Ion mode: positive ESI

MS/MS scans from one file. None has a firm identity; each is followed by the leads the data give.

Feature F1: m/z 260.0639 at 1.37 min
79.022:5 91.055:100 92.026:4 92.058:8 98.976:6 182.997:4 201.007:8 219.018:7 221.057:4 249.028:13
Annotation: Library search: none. Ranked ion formulas (unconfirmed): C5H15N3O7P+ 0.11.

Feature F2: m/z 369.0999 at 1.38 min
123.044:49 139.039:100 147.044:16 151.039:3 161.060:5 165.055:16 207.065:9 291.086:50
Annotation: Tentative composition C17H21O7S+. Estimated probability 0.65.
Annotated peaks: 123.044 C7H7O2+; 139.039 C7H7O3+; 147.044 C9H7O2+; 161.060 C10H9O2+; 165.055 C9H9O3+; 207.065 C11H11O4+; 291.086 C15H15O6+
Ranked candidates for C17H20O7S [M+H]+: OCCSC(c1ccc(O)c(O)c1)C(O)Cc1c(O)cc(O)cc1O (0.10); other (0.90)

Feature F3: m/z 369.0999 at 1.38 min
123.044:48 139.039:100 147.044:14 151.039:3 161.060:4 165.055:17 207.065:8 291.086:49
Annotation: Tentative composition C17H21O7S+. Estimated probability 0.65.
Annotated peaks: 123.044 C7H7O2+; 139.039 C7H7O3+; 147.044 C9H7O2+; 165.055 C9H9O3+; 207.065 C11H11O4+; 291.086 C15H15O6+
Ranked candidates for C17H20O7S [M+H]+: OCCSC(c1ccc(O)c(O)c1)C(O)Cc1c(O)cc(O)cc1O (0.10); other (0.90)

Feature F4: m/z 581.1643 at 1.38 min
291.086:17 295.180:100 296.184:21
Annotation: The ion is C30H29O12+. A better scan would help confirm this. Some main peaks are unassigned, so the spectrum may be mixed.

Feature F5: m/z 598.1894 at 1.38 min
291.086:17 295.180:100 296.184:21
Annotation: Tentative composition C30H32NO12+. A better scan would help confirm this.

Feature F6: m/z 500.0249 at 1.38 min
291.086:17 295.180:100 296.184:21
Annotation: Likely inorganic or metal-containing ion. A better scan would help confirm this. Estimated probability 0.78.

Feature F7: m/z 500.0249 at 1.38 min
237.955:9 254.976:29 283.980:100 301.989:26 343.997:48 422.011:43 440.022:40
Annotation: Likely inorganic or metal-containing ion. Estimated probability 0.80.

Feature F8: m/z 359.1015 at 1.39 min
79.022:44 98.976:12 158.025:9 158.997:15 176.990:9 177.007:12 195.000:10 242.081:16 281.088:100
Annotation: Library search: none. Ranked ion formulas (unconfirmed): C13H19N4O6S+ 0.17.

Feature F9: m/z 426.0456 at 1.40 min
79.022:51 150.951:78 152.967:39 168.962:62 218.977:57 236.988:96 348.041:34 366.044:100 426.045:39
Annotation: Likely inorganic or metal-containing ion. Estimated probability 0.80.

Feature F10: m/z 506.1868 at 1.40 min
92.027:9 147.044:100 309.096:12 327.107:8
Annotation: Tentatively O=C(C=Cc1ccc(O)cc1)OCC1OC(OC2(CO)OC(CO)C(O)C2O)C(O)C(O)C1O or a related isomer (C21H28O13, [M+NH4]+). Estimated probability 0.67.
Annotated peaks: 147.044 C9H7O2+; 309.096 C15H17O7+; 327.107 C15H19O8+
Ranked candidates for C21H28O13 [M+NH4]+: O=C(C=Cc1ccc(O)cc1)OCC1OC(OC2(CO)OC(CO)C(O)C2O)C(O)C(O)C1O (0.40); O=C(C=Cc1ccc(O)cc1)OC1C(CO)OC(O)C(O)C1OC1OC(CO)C(O)C(O)C1O (0.13); other (0.47)

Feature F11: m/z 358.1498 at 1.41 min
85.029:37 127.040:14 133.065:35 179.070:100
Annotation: Likely formula C16H20O8 ([M+NH4]+, ion C16H24NO8+). Estimated probability 0.83.
Annotated peaks: 85.029 C4H5O2+; 127.040 C6H7O3+; 133.065 C9H9O+; 179.070 C10H11O3+

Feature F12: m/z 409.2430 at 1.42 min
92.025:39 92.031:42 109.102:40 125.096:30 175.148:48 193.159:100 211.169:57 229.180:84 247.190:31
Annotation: Likely formula C19H36O9 ([M+H]+, ion C19H37O9+). Estimated probability 0.85.
Annotated peaks: 92.025 C6H4O+•; 109.102 C8H13+; 125.096 C8H13O+; 175.148 C13H19+; 193.159 C13H21O+; 211.169 C13H23O2+; 229.180 C13H25O3+; 247.190 C13H27O4+

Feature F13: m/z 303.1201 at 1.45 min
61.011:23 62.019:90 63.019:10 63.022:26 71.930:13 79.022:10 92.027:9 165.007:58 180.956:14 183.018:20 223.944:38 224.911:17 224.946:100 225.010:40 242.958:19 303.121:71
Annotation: Tentative composition C15H20NaO5+. Another ion of the same compound would help confirm this. Some main peaks are unassigned, so the spectrum may be mixed.

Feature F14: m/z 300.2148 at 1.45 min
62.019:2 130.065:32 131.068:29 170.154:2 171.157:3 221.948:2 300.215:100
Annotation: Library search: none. Formula: undetermined. Small ions: 170.154 C10H20NO+.

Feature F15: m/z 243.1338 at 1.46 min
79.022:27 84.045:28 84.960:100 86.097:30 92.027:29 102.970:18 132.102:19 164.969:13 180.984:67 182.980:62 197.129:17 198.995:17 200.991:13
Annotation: Likely inorganic or metal-containing ion. Estimated probability 0.80.

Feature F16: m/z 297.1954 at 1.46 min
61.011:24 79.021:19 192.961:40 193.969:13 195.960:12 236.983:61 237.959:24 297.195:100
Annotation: Tentative composition C19H25N2O+. A better scan would help confirm this. Some main peaks are unassigned, so the spectrum may be mixed.

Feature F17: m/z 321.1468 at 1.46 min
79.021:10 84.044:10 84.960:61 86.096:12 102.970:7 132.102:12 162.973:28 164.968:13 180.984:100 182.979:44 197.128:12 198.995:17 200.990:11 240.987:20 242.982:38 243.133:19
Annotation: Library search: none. Formula: undetermined. Small ions: 132.102 C6H14NO2+, 86.096 C5H12N+, 84.044 C4H6NO+.

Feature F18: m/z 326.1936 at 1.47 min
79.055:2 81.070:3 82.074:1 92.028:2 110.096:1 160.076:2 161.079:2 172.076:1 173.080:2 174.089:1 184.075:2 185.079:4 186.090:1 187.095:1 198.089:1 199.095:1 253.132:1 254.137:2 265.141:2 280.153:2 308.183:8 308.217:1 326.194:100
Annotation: The ion is C20H25N2O2+. What was isolated is the M+1 isotope of that ion.

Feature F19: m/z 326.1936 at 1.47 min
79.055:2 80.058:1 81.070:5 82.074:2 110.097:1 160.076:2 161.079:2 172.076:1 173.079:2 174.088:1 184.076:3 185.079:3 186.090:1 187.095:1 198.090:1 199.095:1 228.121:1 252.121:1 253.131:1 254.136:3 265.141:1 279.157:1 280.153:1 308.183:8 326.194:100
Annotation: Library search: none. Formula: undetermined. Losses from the precursor: H2O to 308.183, C2H6O to 280.153. Small ions: 110.097 C7H12N+, 81.070 C6H9+, 79.055 C6H7+.
